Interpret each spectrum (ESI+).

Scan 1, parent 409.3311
  57.073 / 4
  71.087 / 5
  85.102 / 4 <C6H13+>
  151.075 / 13 <C9H11O2+>
  163.074 / 5 <C10H11O2+>
  165.090 / 13 <C10H13O2+>
  177.090 / 10
  179.106 / 6 <C11H15O2+>
  181.087 / 2 <C10H13O3+>
  191.105 / 6
  193.123 / 2 <C12H17O2+>
  195.102 / 2 <C11H15O3+>
  201.126 / 3
  205.121 / 5 <C13H17O2+>
  215.142 / 2 <C15H19O+>
  219.137 / 4 <C14H19O2+>
  223.133 / 2 <C13H19O3+>
  229.159 / 2
  233.154 / 4
  237.149 / 3 <C14H21O3+>
  243.173 / 2
  247.169 / 3
  251.163 / 5 <C15H23O3+>
  261.183 / 2
  265.179 / 5 <C16H25O3+>
  275.201 / 3
  279.196 / 7 <C17H27O3+>
  289.218 / 2
  293.212 / 6 <C18H29O3+>
  307.226 / 7 <C19H31O3+>
  321.241 / 7 <C20H33O3+ (C5H12O lost)>
  335.258 / 5 <C21H35O3+ (C4H10O lost)>
  355.301 / 2 <C25H39O+ (3 H2O lost)>
  373.310 / 5 <C25H41O2+ (2 H2O lost)>
  391.319 / 6 <C25H43O3+ (H2O lost)>
  409.330 / 100 <precursor>
Call: Tentative composition C25H45O4+. This scan alone may not settle the call. RT 2.0 min.

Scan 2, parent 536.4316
  223.170 / 4
  256.302 / 5
  277.219 / 8
  279.230 / 3
  281.045 / 4
  295.231 / 4
  339.250 / 5
  340.254 / 3
  369.279 / 6
  389.347 / 5
  403.282 / 5
  403.357 / 4 <C27H47O2+>
  405.302 / 17 <C25H41O4+>
  419.324 / 4
  447.362 / 4 <C32H47O+ (H11NO4 lost)>
  455.389 / 3
  465.371 / 26 <C32H49O2+ (H9NO3 lost)>
  477.233 / 5
  483.384 / 20 <C32H51O3+ (2 H2O + NH3 lost)>
  501.394 / 100 <C32H53O4+ (H2O + NH3 lost)>
  519.406 / 56 <C32H55O5+ (NH3 lost)>
Call: Likely formula C32H54O5 ([M+NH4]+, ion C32H58NO5+). RT 1.3 min.

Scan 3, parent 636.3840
  184.073 / 21 <C5H15NO4P+>
  519.406 / 1
  537.419 / 1
  549.378 / 1
  636.391 / 100 <precursor>
Call: Tentative composition C31H59NO10P+. RT 1.9 min.

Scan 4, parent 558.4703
  189.164 / 8 <C14H21+>
  207.175 / 11 <C14H23O+>
  225.185 / 8 <C14H25O2+>
  245.226 / 10 <C18H29+>
  261.206 / 3
  263.238 / 16 <C18H31O+>
  281.248 / 100 <C18H33O2+>
  299.258 / 22 <C18H35O3+>
  317.268 / 64 <C18H37O4+>
  417.300 / 10
  487.417 / 3
  505.425 / 14 <C32H57O4+ (2 H2O + NH3 lost)>
  523.436 / 43 <C32H59O5+ (H2O + NH3 lost)>
  541.448 / 38 <C32H61O6+ (NH3 lost)>
  558.470 / 43 <precursor>
Call: Tentative composition C32H64NO6+. RT 1.8 min.

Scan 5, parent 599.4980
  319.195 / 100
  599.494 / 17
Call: Tentative composition C34H67N2O6+. Another ion of the same compound would help confirm this. RT 1.8 min.

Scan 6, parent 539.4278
  223.167 / 4
  245.228 / 3
  263.236 / 4
  343.270 / 4
  361.275 / 4
  375.364 / 3
  379.278 / 5
  391.359 / 10 <C26H47O2+>
  467.387 / 9 <C32H51O2+ (H8O4 lost)>
  468.391 / 4
  485.402 / 9
  486.406 / 6
  503.414 / 44
  504.415 / 15
  521.420 / 100 <C32H57O5+ (H2O lost)>
  522.428 / 11 <C32H58O5+•>
  539.434 / 43 <precursor>
Call: Likely formula C32H58O6 ([M+H]+, ion C32H59O6+). RT 1.6 min.
Chance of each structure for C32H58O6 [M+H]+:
  13,20-dioxodotriacontanedioic acid, O=C(O)CCCCCCCCCCCC(=O)CCCCCCC(=O)CCCCCCCCCCCC(=O)O 11%
  something else 89%

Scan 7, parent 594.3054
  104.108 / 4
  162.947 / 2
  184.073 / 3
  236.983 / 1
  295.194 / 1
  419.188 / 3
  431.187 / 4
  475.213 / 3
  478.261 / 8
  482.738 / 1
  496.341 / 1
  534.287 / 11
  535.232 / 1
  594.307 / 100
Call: Neutral losses: C2H4O2 to 534.287. Fragments with one fitting formula: 104.108 C5H14NO+. Commonly read as 104.108 (choline), though other structures fit. Formula candidates: C29H49NNaO8S+ (score 0.30, explains 97%). RT 1.5 min.

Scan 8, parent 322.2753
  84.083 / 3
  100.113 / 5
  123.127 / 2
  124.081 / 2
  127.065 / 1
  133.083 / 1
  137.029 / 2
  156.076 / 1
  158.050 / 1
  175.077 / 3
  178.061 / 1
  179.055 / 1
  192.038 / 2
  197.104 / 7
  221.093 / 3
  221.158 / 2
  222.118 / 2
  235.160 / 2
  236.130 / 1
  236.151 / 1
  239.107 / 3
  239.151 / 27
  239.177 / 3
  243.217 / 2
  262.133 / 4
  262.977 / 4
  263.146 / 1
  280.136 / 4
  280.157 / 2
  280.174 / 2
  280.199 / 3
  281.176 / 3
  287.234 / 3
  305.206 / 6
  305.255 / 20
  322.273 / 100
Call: The ion is C20H36NO2+. This scan alone may not settle the call. RT 1.8 min.

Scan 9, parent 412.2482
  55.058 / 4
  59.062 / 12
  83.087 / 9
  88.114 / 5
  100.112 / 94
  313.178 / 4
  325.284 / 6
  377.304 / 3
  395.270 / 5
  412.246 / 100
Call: Fragments with one fitting formula: 100.112 C6H14N+. Formula candidates: C25H34NO4+ (score 0.29, explains 40%). RT 2.0 min.

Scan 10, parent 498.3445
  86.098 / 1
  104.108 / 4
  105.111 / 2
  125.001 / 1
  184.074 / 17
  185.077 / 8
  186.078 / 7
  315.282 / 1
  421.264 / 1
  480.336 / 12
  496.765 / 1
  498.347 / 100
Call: Neutral losses: H2O to 480.336. Fragments with one fitting formula: 104.108 C5H14NO+. Commonly read as 104.108 (choline), though other structures fit. RT 1.6 min.

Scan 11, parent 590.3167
  89.060 / 1
  100.114 / 2
  104.107 / 3 <C5H14NO+>
  133.087 / 3
  177.112 / 1
  247.205 / 3 <C17H27O+>
  291.229 / 4 <C17H32NaO2+>
  335.257 / 1
  407.251 / 2
  447.260 / 3
  491.325 / 2
  530.127 / 2
  531.247 / 41 <C27H41NaO7P+ (C3H9N lost)>
  573.395 / 19
  590.319 / 100 <precursor>
Call: Probably LPC 22:6, C30H50NO7P, as [M+Na]+. RT 1.3 min.

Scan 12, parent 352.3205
  67.055 / 3
  81.072 / 6
  95.085 / 4 <C7H11+>
  109.101 / 3 <C8H13+>
  123.116 / 2 <C9H15+>
  141.127 / 2 <C9H17O+>
  151.144 / 2
  161.132 / 2
  187.145 / 2
  195.172 / 3
  209.156 / 2
  209.196 / 2
  269.161 / 2
  279.094 / 3
  307.303 / 2
  317.286 / 6 <C22H37O+ (H2O + NH3 lost)>
  335.221 / 2
  335.293 / 54 <C22H39O2+ (NH3 lost)>
  352.321 / 100 <precursor>
Call: The ion is C22H42NO2+. This scan alone may not settle the call. RT 2.0 min.

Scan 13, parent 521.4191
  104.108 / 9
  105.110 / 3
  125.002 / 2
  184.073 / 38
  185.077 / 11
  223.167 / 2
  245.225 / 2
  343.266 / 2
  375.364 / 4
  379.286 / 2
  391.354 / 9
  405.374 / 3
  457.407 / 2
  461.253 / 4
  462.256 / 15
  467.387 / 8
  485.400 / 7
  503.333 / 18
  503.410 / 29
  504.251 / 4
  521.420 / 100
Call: Neutral losses: H2O to 503.410, 2 H2O to 485.400, 3 H2O to 467.387, C6H10O4 to 375.364. RT 1.5 min.

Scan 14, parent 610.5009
  184.073 / 8
  277.219 / 4
  279.232 / 11 <C18H31O2+>
  389.341 / 5 <C26H45O2+>
  403.360 / 5
  435.343 / 7
  493.349 / 5
  510.354 / 28
  511.359 / 100
  539.448 / 6 <C36H59O3+ (H9NO3 lost)>
  548.304 / 4
  557.456 / 30 <C36H61O4+ (2 H2O + NH3 lost)>
  575.465 / 79 <C36H63O5+ (H2O + NH3 lost)>
  593.476 / 47 <C36H65O6+ (NH3 lost)>
  610.503 / 32 <precursor>
Call: Likely formula C36H64O6 ([M+NH4]+, ion C36H68NO6+). RT 1.9 min.

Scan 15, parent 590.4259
  89.060 / 1
  100.112 / 2
  133.086 / 3
  163.114 / 1
  165.092 / 1 <C10H13O2+>
  177.112 / 2
  221.143 / 1
  247.207 / 2 <C17H27O+>
  279.232 / 1 <C18H31O2+>
  291.230 / 5 <C19H31O2+>
  317.241 / 1
  335.256 / 1
  447.256 / 3 <C22H39O9+>
  487.221 / 1
  491.230 / 1
  530.329 / 1
  573.401 / 19 <C31H57O9+ (NH3 lost)>
  590.425 / 100 <precursor>
Call: [M+NH4]+ of C31H56O9; a weak lead is CCCCCCCCCc1ccc(OCCOCCOCCOCCOCCOCCOCCOCCO)cc1 or something close to it. Class: Phenol ethers. RT 1.5 min.
Chance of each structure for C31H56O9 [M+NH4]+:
  CCCCCCCCCc1ccc(OCCOCCOCCOCCOCCOCCOCCOCCO)cc1 43%
  CCCCCCC(C)(C)c1ccc(OCCOCCOCCOCCOCCOCCOCCOCCO)cc1 11%
  CCCCC(CCCC)c1ccc(OCCOCCOCCOCCOCCOCCOCCOCCO)cc1 4%
  CCC(C)CCC(CC)c1ccc(OCCOCCOCCOCCOCCOCCOCCOCCO)cc1 4%
  something else 38%

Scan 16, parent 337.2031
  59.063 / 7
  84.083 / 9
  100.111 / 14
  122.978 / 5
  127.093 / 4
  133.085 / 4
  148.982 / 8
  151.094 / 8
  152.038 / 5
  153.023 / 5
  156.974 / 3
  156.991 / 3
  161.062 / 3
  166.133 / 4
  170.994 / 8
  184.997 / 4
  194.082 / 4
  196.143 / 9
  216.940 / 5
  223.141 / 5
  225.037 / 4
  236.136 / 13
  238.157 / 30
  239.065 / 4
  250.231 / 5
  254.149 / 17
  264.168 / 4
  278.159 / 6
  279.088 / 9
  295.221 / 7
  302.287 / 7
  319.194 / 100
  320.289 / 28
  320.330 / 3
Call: Neutral losses: H2O to 319.194. Fragments with one fitting formula: 100.111 C6H14N+. RT 1.9 min.

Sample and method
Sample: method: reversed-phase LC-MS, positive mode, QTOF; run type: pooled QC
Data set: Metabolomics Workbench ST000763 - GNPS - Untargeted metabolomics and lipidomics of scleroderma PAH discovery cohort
